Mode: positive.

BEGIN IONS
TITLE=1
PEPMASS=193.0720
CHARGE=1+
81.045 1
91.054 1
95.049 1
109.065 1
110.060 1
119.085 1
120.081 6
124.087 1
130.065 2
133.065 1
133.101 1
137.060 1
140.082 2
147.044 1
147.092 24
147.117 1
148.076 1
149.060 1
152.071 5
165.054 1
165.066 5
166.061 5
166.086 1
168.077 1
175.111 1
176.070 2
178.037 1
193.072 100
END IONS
Ion formula probably C8H9N4O2+. This spectrum alone may not be enough to confirm it. RT = 489 s

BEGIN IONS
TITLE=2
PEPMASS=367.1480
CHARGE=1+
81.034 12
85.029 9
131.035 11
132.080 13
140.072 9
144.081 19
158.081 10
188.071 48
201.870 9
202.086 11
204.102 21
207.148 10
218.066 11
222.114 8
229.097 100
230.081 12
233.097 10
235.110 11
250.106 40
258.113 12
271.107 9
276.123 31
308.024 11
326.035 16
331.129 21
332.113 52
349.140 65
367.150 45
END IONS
By mass alone: 158.081 C7H12NO3+, 144.081 C10H10N+, 132.080 C9H10N+, 81.034 C5H5O+. No formula scored well. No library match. RT = 489 s

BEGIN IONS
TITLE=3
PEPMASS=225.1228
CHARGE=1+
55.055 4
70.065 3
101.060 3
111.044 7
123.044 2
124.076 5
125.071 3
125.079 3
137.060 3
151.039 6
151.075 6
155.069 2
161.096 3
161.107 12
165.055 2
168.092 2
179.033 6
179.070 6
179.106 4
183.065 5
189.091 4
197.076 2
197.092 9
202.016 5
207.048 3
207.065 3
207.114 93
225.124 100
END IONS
Ion formula probably C11H17N2O3+. RT = 493 s

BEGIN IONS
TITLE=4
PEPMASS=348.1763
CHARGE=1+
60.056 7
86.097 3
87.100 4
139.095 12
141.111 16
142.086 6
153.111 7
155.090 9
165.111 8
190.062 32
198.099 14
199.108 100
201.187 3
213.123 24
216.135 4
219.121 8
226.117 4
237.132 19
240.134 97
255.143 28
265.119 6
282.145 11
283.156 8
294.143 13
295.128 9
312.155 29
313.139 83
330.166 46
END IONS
Ion formula probably C14H26N3O7+. A better scan would help confirm this. Estimated probability 0.57. RT = 497 s.
Candidates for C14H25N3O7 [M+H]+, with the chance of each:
Asp-Thr-Leu, CC(C)CC(NC(=O)C(NC(=O)C(N)CC(=O)O)C(C)O)C(=O)O, p=5%
Asp-Thr-Ile, CCC(C)C(NC(=O)C(NC(=O)C(N)CC(=O)O)C(C)O)C(=O)O, p=5%
something else, p=90%
Annotated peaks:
142.086 C7H12NO2+
198.099 C9H14N2O3+•
199.108 C9H15N2O3+
213.123 C10H17N2O3+
216.135 C9H18N3O3+
240.134 C11H18N3O3+
265.119 C13H17N2O4+
282.145 C13H20N3O4+
312.155 C14H22N3O5+
313.139 C14H21N2O6+
330.166 C14H24N3O6+

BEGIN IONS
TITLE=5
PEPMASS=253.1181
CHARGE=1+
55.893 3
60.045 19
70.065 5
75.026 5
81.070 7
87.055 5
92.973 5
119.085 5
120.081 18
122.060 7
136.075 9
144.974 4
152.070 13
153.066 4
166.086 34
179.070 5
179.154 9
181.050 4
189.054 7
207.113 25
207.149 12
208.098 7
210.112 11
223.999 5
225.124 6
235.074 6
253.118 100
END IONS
Likely Ser-phe, NC(CO)C(=O)NC(Cc1ccccc1)C(=O)O or a close isomer (C12H16N2O4, [M+H]+). Class: Carboxylic acids and derivatives. Estimated probability 0.76. RT = 498 s.
Candidates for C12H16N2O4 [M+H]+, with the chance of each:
Ser-phe, NC(CO)C(=O)NC(Cc1ccccc1)C(=O)O, p=76%
something else, p=24%
Annotated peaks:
60.045 C2H6NO+
70.065 C4H8N+
81.070 C6H9+
87.055 C3H7N2O+
119.085 C9H11+
120.081 C8H10N+
122.060 C7H8NO+
136.075 C8H10NO+
152.070 C8H10NO2+
153.066 C7H9N2O2+
166.086 C9H12NO2+
179.070 C10H11O3+
181.050 C9H9O4+
189.054 C11H9O3+
207.113 C11H15N2O2+
208.098 C11H14NO3+
210.112 C11H16NO3+
225.124 C11H17N2O3+
253.118 C12H17N2O4+ precursor

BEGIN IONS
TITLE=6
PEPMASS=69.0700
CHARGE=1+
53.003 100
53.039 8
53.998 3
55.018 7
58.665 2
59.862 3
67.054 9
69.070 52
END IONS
Ion formula probably C5H9+. RT = 493 s

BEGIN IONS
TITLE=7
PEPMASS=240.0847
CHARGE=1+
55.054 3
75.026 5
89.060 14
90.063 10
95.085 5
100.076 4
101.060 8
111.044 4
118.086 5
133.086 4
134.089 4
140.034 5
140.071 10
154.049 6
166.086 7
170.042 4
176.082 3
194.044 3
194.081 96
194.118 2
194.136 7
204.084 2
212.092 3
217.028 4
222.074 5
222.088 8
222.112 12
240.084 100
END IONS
Ion formula probably C9H15NNaO5+. Another ion of the same compound would help confirm this. RT = 491 s

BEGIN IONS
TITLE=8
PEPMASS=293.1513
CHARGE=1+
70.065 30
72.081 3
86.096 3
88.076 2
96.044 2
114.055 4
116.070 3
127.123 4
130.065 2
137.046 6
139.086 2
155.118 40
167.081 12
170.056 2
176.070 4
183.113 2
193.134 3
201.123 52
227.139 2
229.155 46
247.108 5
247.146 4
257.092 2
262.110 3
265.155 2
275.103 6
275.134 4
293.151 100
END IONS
By mass alone: 167.081 C8H11N2O2+, 155.118 C8H15N2O+, 127.123 C7H15N2+, 116.070 C5H10NO2+, 114.055 C5H8NO2+, 86.096 C5H12N+, 72.081 C4H10N+, 70.065 C4H8N+. Possible markers: 70.065 (proline immonium). No formula scored well. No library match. RT = 494 s

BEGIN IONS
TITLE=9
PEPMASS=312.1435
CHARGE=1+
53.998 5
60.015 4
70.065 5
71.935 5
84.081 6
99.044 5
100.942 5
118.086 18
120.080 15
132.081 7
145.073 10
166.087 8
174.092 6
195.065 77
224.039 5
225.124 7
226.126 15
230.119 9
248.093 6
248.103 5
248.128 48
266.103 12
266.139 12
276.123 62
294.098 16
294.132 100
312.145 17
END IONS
C15H22NO6+; most likely C15H21NO6 as [M+H]+. No structure assigned. Estimated probability 0.94. RT = 493 s.
Annotated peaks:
53.998 C2NO+
70.065 C4H8N+
84.081 C5H10N+
99.044 C5H7O2+
118.086 C5H12NO2+
120.080 C8H10N+
132.081 C9H10N+
166.087 C9H12NO2+
174.092 C11H12NO+
195.065 C10H11O4+
248.128 C14H18NO3+
266.103 C13H16NO5+
266.139 C14H20NO4+
276.123 C15H18NO4+
312.145 C15H22NO6+ precursor

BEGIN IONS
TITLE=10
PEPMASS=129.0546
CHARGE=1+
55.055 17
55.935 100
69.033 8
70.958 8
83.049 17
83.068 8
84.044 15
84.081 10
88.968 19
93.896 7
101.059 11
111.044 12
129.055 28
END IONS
Precursor loses H2O to 111.044, CO to 101.059, CH2O2 to 83.049, C2H2O3 to 55.055. By mass alone: 111.044 C6H7O2+, 101.059 C5H9O2+, 84.044 C4H6NO+, 83.049 C5H7O+, 69.033 C4H5O+, 55.055 C4H7+. No formula scored well. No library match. RT = 493 s

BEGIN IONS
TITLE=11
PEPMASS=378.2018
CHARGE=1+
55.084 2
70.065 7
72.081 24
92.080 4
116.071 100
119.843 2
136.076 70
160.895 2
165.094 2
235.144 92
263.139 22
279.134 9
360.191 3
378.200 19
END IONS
Tentatively Tyr-Val-Pro, CC(C)C(NC(=O)C(N)Cc1ccc(O)cc1)C(=O)N1CCCC1C(=O)O or a related isomer (C19H27N3O5, [M+H]+). Class: Carboxylic acids and derivatives. Estimated probability 0.52. RT = 497 s.
Candidates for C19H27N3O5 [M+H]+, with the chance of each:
Val-Tyr-Pro, CC(C)C(N)C(=O)NC(Cc1ccc(O)cc1)C(=O)N1CCCC1C(=O)O, p=27%
Tyr-Val-Pro, CC(C)C(NC(=O)C(N)Cc1ccc(O)cc1)C(=O)N1CCCC1C(=O)O, p=20%
something else, p=53%
Annotated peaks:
70.065 C4H8N+
72.081 C4H10N+
116.071 C5H10NO2+
136.076 C8H10NO+
235.144 C13H19N2O2+
263.139 C14H19N2O3+
279.134 C14H19N2O4+
378.200 C19H28N3O5+ precursor

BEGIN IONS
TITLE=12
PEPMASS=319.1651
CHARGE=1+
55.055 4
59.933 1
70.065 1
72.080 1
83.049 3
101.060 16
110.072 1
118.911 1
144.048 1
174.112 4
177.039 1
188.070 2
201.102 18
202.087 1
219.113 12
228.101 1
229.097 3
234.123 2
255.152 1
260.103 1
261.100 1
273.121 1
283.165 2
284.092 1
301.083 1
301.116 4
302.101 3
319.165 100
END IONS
Ranked ion formulas (unconfirmed): C17H23N2O4+ 0.52. Under C17H23N2O4+: fragment formulas: 229.097 C13H13N2O2+, 219.113 C12H15N2O2+, 202.087 C12H12NO2+, 201.102 C12H13N2O+, 188.070 C11H10NO2+, 174.112 C8H16NO3+, 101.060 C5H9O2+, 83.049 C5H7O+, 72.080 C4H10N+, 70.065 C4H8N+, 55.055 C4H7+. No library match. RT = 495 s

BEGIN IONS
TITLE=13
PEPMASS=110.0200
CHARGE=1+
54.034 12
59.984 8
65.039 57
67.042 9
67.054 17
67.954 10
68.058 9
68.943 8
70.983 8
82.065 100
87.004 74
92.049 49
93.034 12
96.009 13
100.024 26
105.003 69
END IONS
Likely magnesium adduct ion: MgC2H4N3O+. A better scan would help confirm this. Estimated probability 0.90. RT = 489 s

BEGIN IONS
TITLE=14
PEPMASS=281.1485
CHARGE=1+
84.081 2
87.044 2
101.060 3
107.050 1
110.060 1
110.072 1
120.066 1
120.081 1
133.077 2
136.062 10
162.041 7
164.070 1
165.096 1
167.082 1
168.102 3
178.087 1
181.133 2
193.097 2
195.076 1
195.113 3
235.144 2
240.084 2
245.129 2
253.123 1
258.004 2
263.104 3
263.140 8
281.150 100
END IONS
Ion formula probably C14H21N2O4+. Class: Carboxylic acids and derivatives. A better scan would help confirm this. Estimated probability 0.87. RT = 489 s.
Annotated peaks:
84.081 C5H10N+
87.044 C4H7O2+
101.060 C5H9O2+
107.050 C7H7O+
110.060 C6H8NO+
120.066 C4H10NO3+
120.081 C8H10N+
133.077 C8H9N2+
164.070 C9H10NO2+
167.082 C8H11N2O2+
168.102 C9H14NO2+
178.087 C10H12NO2+
181.133 C10H17N2O+
193.097 C10H13N2O2+
195.076 C9H11N2O3+
195.113 C10H15N2O2+
235.144 C13H19N2O2+
245.129 C14H17N2O2+
263.140 C14H19N2O3+
281.150 C14H21N2O4+ precursor

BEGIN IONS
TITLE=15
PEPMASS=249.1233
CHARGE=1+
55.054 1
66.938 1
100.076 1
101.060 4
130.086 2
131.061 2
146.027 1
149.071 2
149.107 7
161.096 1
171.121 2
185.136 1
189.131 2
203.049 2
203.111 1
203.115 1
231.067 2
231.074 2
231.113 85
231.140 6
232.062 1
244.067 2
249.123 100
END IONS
Ion formula probably C13H17N2O3+. Estimated probability 0.81. RT = 488 s.
Annotated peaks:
101.060 C5H9O2+
149.107 C9H13N2+
231.113 C13H15N2O2+
249.123 C13H17N2O3+ precursor

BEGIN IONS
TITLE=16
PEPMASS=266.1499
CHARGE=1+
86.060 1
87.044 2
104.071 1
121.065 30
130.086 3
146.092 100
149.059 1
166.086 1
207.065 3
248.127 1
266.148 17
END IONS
Ion formula probably C13H20N3O3+. Estimated probability 0.71. RT = 494 s.
Annotated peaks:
121.065 C8H9O+
146.092 C5H12N3O2+
266.148 C13H20N3O3+ precursor

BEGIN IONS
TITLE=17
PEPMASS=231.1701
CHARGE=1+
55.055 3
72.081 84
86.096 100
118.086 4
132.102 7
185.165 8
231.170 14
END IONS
Tentatively ValylIsoleucine, CCC(C)C(NC(=O)C(N)C(C)C)C(=O)O or a related isomer (C11H22N2O3, [M+H]+). Class: Carboxylic acids and derivatives. Estimated probability 0.55. RT = 491 s.
Annotated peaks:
72.081 C4H10N+
86.096 C5H12N+
118.086 C5H12NO2+
132.102 C6H14NO2+
185.165 C10H21N2O+
231.170 C11H23N2O3+ precursor

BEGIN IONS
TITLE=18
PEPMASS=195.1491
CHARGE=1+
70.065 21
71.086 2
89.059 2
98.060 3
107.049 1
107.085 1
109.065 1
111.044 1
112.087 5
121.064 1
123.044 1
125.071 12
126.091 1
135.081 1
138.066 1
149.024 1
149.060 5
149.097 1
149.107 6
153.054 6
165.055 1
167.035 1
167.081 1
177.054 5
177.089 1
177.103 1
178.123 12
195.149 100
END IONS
Ion formula probably C11H19N2O+. Estimated probability 0.88. RT = 492 s.
Annotated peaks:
70.065 C4H8N+
71.086 C5H11+
98.060 C5H8NO+
107.049 C7H7O+
107.085 C8H11+
121.064 C8H9O+
125.071 C6H9N2O+
126.091 C7H12NO+
149.097 C10H13O+
149.107 C9H13N2+
178.123 C11H16NO+
195.149 C11H19N2O+ precursor

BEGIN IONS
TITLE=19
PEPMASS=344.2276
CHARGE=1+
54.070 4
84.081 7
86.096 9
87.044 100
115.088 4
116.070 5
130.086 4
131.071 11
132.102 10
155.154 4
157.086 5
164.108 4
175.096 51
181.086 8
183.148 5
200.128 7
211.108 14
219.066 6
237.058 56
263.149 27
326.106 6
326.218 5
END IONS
By mass alone: 132.102 C6H14NO2+, 116.070 C5H10NO2+, 87.044 C4H7O2+, 86.096 C5H12N+, 84.081 C5H10N+. No formula scored well. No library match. RT = 493 s

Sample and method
Sample origin: Homo sapiens
Treatment: vegan diet
Material: stool
Method: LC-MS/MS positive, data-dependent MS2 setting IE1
Extract: lyophilized
Study: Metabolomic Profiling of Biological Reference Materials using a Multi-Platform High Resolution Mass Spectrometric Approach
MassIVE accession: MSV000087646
